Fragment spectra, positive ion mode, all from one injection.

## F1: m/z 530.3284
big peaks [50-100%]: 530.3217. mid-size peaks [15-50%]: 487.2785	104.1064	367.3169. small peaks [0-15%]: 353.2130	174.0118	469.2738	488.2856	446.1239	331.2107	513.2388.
Tentatively the lipid LPE 20:1 (C25H50NO7P, [M+Na]+). Estimated probability 0.57. tR 261 s.
Peak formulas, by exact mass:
104.1064 C5H14NO+
367.3169 C21H44NaO3+
487.2785 C23H45NaO7P+ (loss of C2H5N)
530.3217 C25H50NNaO7P+ precursor

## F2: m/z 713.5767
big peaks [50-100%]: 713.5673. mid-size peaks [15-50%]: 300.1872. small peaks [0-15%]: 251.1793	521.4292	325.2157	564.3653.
Best ion formula, uncertain: C43H78NaO6+. This ion alone may not settle the call. tR 262 s.

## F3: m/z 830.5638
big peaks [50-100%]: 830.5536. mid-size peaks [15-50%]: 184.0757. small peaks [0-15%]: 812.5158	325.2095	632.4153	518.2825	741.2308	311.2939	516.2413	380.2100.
Ion C44H81NO11P+, likely [M+H]+ of C44H80NO11P; structure open. This scan alone may not settle the call. Estimated probability 0.71. tR 263 s.
Peak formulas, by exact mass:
184.0757 C12H10NO+
311.2939 C20H39O2+
632.4153 C29H63NO11P+
812.5158 C44H77O11P+•
830.5536 C44H81NO11P+ precursor
Possible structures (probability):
CCCCCC=CCC1C(O)CC(=O)C1CC1OC1CCCC(=O)OC(COC(=O)CCCCCCCCCCCCCCC)COP(=O)([O-])OCC[N+](C)(C)C as [M+H]+ 10%
CCCCCC=CCC1C(O)CC(=O)C1CC1OC1CCCC(=O)OC(COC(=O)CCCCCCCCCCCCCCC)COP(=O)(O)OCC[N+](C)(C)C as [M]+ 4%
p-isopge2-pc, CCCCCCCCCCCCCCCC(=O)OCC(COP(=O)(O)OCC[N+](C)(C)C)OC(=O)CCCC=CCC1C(=O)CC(O)C1C=CC(O)CCCCC as [M]+ 3%
not listed 83%

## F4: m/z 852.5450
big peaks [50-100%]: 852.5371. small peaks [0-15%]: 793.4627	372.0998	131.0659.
Ion C44H80NNaO11P+, likely [M+Na]+ of C44H80NO11P; structure open. Estimated probability 0.71. tR 263 s.
Peak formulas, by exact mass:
793.4627 C41H71NaO11P+ (loss of C3H9N)
852.5371 C44H80NNaO11P+ precursor
Possible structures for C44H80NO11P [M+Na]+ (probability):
p-isopge2-pc, CCCCCCCCCCCCCCCC(=O)OCC(COP(=O)([O-])OCC[N+](C)(C)C)OC(=O)CCCC=CCC1C(=O)CC(O)C1C=CC(O)CCCCC 38%
not listed 62%

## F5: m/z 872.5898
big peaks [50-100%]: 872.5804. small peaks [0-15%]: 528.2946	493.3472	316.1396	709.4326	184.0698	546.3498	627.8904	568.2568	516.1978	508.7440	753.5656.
Best ion formula, uncertain: C50H83NO9P+. tR 264 s.

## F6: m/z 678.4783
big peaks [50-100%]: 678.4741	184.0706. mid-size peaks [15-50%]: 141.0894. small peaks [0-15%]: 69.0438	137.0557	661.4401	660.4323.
Best ion formula, uncertain: C35H69NO9P+. This scan alone may not settle the call. tR 268 s.

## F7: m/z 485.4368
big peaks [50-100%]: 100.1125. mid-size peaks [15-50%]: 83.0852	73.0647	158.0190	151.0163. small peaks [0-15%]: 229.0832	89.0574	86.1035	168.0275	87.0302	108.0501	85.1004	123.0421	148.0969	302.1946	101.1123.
By mass alone: 148.0969 C6H14NO3+, 100.1125 C6H14N+, 85.1004 C6H13+, 83.0852 C6H11+. Ranked ion formulas (unconfirmed): C28H57N2O4+ (42% of fragment height). tR 271 s.

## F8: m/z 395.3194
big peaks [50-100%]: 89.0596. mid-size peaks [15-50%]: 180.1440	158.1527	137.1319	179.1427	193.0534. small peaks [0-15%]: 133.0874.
Best ion formula, uncertain: C24H43O4+. Estimated probability 0.61. tR 278 s.
Peak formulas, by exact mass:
137.1319 C10H17+
179.1427 C12H19O+
Possible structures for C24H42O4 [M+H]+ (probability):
2-[2-[2-(4-dodecylphenoxy)ethoxy]ethoxy]ethanol, CCCCCCCCCCCCc1ccc(OCCOCCOCCO)cc1 20%
2-[2-[2-(2-dodecylphenoxy)ethoxy]ethoxy]ethanol, CCCCCCCCCCCCc1ccccc1OCCOCCOCCO 6%
not listed 74%

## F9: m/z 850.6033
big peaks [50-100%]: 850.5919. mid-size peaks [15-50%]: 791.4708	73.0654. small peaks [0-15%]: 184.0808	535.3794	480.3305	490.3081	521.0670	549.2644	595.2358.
Best ion formula, uncertain: C48H85NO9P+. This scan alone may not settle the call. Estimated probability 0.83. tR 282 s.
Peak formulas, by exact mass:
73.0654 C4H9O+
184.0808 C5H14NO6+
480.3305 C27H46NO6+
490.3081 C28H45NO4P+
535.3794 C31H54NO4P+•
850.5919 C48H85NO9P+ precursor

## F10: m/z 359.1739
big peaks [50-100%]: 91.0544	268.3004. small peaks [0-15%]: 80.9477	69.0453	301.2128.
By mass alone: 91.0544 C7H7+, 69.0453 C3H5N2+. tR 282 s.

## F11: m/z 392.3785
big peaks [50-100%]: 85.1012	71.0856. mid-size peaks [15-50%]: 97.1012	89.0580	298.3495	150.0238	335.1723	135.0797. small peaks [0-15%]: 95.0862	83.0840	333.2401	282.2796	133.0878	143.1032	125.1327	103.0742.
By mass alone: 125.1327 C9H17+, 97.1012 C7H13+, 95.0862 C7H11+, 85.1012 C6H13+, 71.0856 C5H11+. tR 284 s.

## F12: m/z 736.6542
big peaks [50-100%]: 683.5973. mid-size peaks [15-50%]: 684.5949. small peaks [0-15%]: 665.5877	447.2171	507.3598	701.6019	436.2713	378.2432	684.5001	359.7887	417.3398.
Best ion formula, uncertain: C45H86NO6+. This scan alone may not settle the call. Estimated probability 0.77. tR 287 s.
Peak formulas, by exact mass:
665.5877 C45H77O3+ (loss of H9NO3)
683.5973 C45H79O4+ (loss of 2 H2O + NH3)
684.5949 C44H78NO4+ (loss of CH8O2)

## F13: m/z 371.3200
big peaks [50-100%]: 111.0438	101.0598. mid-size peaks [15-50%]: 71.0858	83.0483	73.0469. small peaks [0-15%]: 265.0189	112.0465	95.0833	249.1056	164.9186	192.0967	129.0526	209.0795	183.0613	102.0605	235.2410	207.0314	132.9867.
Best ion formula, uncertain: C22H43O4+. This spectrum alone may not be enough to confirm it. Estimated probability 0.63. tR 295 s.
Peak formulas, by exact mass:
71.0858 C5H11+
83.0483 C5H7O+
101.0598 C5H9O2+
111.0438 C6H7O2+
Possible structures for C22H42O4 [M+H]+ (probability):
Di(2-ethylhexyl) adipate, CCCCC(CC)COC(=O)CCCCC(=O)OCC(CC)CCCC 30%
Dioctyl adipate, CCCCCCCCOC(=O)CCCCC(=O)OCCCCCCCC 4%
not listed 66%

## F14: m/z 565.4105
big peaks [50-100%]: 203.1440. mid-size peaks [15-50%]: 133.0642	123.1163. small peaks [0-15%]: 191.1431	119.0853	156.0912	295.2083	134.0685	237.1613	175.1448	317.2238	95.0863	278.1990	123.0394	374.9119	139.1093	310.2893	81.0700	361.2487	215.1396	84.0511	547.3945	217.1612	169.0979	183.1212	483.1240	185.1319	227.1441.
Tentatively Canthaxanthin (Euglenanone), CC(C=CC=C(C)C=CC1=C(C)C(=O)CCC1(C)C)=CC=CC=C(C)C=CC=C(C)C=CC1=C(C)C(=O)CCC1(C)C (C40H52O2, [M+H]+). Class: Prenol lipids. Estimated probability 0.58. tR 300 s.
Peak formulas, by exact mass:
81.0700 C6H9+
95.0863 C7H11+
119.0853 C9H11+
123.1163 C9H15+
133.0642 C9H9O+
191.1431 C13H19O+
203.1440 C14H19O+
547.3945 C40H51O+ (loss of H2O)
Possible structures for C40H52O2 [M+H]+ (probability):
Canthaxanthin (Euglenanone), CC(C=CC=C(C)C=CC1=C(C)C(=O)CCC1(C)C)=CC=CC=C(C)C=CC=C(C)C=CC1=C(C)C(=O)CCC1(C)C 58%
e,e-carotene-3,3'-dione, CC(C=CC=C(C)C=CC1C(C)=CC(=O)CC1(C)C)=CC=CC=C(C)C=CC=C(C)C=CC1C(C)=CC(=O)CC1(C)C 4%
CC(C=CC=C(C)C=CC1=C(C)C(=O)CCC1(C)C)=CC=CC=C(C)C=CC=C(C)C=CC1C=C(C)C(=O)CC1(C)C 4%
not listed 34%

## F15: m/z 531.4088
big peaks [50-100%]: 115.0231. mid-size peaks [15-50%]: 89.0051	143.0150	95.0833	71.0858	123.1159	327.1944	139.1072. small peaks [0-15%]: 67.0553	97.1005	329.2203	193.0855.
Best ion formula, uncertain: C33H55O5+. Much of the strong signal is not assigned to this ion. tR 306 s.

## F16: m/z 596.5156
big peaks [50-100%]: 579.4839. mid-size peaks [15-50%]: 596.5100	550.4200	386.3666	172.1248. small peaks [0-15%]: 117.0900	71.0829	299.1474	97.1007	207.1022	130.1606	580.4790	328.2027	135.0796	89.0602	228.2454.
Neutral losses: NH3 to 579.4839. By mass alone: 97.1007 C7H13+, 89.0602 C4H9O2+. tR 309 s.

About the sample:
Instrument: 6560 Q-TOF LC/MS
Study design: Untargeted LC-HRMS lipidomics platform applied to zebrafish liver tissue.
Sample metadata: run type: pooled QC
Title: Lipidomics of zebrafish liver tissues
